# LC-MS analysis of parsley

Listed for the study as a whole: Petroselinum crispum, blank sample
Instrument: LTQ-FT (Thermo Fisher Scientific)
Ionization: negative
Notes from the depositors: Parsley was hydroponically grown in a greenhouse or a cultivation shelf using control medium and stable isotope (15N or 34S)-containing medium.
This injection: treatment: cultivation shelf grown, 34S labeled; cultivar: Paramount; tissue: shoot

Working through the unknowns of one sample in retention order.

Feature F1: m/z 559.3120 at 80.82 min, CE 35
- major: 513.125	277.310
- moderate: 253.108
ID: Tentative composition C28H47O11-. Much of the strong signal is not assigned to this ion.

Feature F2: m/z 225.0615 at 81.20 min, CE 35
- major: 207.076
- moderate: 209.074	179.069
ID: Tentative composition C7H13O8-. This scan alone may not settle the call. Much of the strong signal is not assigned to this ion.

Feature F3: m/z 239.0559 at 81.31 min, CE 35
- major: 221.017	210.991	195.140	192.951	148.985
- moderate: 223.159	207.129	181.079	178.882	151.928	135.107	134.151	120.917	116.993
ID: Tentative composition C11H11O6-. Much of the strong signal is not assigned to this ion.

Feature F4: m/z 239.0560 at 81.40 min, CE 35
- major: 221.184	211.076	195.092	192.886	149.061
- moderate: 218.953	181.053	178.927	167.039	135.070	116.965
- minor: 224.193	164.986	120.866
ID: Tentative composition C11H11O6-. Much of the strong signal is not assigned to this ion.

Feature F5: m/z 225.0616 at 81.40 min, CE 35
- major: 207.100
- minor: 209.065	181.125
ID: Tentative composition C7H13O8-. This ion alone may not settle the call. Much of the strong signal is not assigned to this ion.

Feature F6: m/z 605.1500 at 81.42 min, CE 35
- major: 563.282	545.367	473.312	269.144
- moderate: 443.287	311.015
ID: The ion is C28H29O15-. This scan alone may not settle the call. Much of the strong signal is not assigned to this ion.

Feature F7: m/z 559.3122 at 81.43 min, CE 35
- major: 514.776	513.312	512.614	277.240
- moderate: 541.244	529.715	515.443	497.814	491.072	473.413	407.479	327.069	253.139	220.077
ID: Tentative composition C28H47O11-.

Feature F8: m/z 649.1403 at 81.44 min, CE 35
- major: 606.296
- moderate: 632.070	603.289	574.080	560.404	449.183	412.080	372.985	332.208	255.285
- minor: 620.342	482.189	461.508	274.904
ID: Tentative composition C29H29O17-. Much of the strong signal is not assigned to this ion.

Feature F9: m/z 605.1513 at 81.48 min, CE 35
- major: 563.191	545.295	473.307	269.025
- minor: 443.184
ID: The ion is C28H29O15-. This scan alone may not settle the call. Much of the strong signal is not assigned to this ion.

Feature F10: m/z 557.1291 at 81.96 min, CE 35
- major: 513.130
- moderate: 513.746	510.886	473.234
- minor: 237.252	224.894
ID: Candidate ion formulas, none certain: C28H21N4O9- (score 0.18, explains 25%).

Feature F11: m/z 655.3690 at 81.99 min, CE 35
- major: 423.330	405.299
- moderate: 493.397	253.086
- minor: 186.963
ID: Candidate ion formulas, none certain: C28H56N4O11P- (score 0.19, explains 65%).

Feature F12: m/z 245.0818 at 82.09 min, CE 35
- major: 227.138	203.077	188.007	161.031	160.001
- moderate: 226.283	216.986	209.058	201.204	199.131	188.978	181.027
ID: Tentative composition C14H13O4-. Much of the strong signal is not assigned to this ion.

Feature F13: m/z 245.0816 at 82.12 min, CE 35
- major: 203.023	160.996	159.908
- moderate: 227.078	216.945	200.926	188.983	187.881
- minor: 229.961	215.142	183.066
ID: Tentative composition C14H13O4-. This scan alone may not settle the call. Much of the strong signal is not assigned to this ion.

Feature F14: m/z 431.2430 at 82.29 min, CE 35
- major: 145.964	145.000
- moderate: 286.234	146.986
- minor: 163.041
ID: Candidate ion formulas, none certain: C19H36N4O5P- (score 0.25, explains 79%).

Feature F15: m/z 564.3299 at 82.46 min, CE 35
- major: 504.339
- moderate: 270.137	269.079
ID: Tentative composition C27H51NO9P-. This ion alone may not settle the call. Much of the strong signal is not assigned to this ion.

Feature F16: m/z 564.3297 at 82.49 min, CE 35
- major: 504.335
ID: Tentative composition C27H51NO9P-. This ion alone may not settle the call.

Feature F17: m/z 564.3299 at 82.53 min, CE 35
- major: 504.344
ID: Tentative composition C27H51NO9P-. This ion alone may not settle the call.

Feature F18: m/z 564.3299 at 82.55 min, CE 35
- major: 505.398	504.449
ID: Tentative composition C27H51NO9P-. This ion alone may not settle the call. Much of the strong signal is not assigned to this ion.

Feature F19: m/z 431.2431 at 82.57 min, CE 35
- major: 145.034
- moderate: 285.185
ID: Tentative composition C25H35O6-. This scan alone may not settle the call. Much of the strong signal is not assigned to this ion.

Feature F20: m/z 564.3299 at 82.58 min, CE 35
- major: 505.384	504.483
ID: Tentative composition C27H51NO9P-. This ion alone may not settle the call. Much of the strong signal is not assigned to this ion.

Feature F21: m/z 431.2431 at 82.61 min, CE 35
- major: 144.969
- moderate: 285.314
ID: Tentative composition C25H35O6-. This scan alone may not settle the call. Much of the strong signal is not assigned to this ion.

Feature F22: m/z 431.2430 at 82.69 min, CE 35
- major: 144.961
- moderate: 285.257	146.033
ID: Tentative composition C25H35O6-. This scan alone may not settle the call. Much of the strong signal is not assigned to this ion.

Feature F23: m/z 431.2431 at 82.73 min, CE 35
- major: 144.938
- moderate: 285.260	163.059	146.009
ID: Tentative composition C25H35O6-. This scan alone may not settle the call. Much of the strong signal is not assigned to this ion.

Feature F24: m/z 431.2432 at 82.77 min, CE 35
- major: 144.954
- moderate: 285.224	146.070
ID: The ion is C25H35O6-. This scan alone may not settle the call. Much of the strong signal is not assigned to this ion.

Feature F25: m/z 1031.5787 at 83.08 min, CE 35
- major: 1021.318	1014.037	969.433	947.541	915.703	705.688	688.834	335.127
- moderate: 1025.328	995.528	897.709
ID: Tentative composition C52H87O20-. Much of the strong signal is not assigned to this ion.

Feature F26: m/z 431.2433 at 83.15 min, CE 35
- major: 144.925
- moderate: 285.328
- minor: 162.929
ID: Tentative composition C25H35O6-. This ion alone may not settle the call. Much of the strong signal is not assigned to this ion.

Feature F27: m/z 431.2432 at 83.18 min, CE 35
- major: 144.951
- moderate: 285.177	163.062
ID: Tentative composition C25H35O6-. This ion alone may not settle the call. Much of the strong signal is not assigned to this ion.

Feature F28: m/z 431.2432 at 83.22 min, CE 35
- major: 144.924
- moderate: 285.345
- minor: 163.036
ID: Tentative composition C25H35O6-. This ion alone may not settle the call. Much of the strong signal is not assigned to this ion.

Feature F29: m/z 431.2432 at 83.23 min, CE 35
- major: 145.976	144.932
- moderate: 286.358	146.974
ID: Tentative composition C25H35O6-. This ion alone may not settle the call. Much of the strong signal is not assigned to this ion.
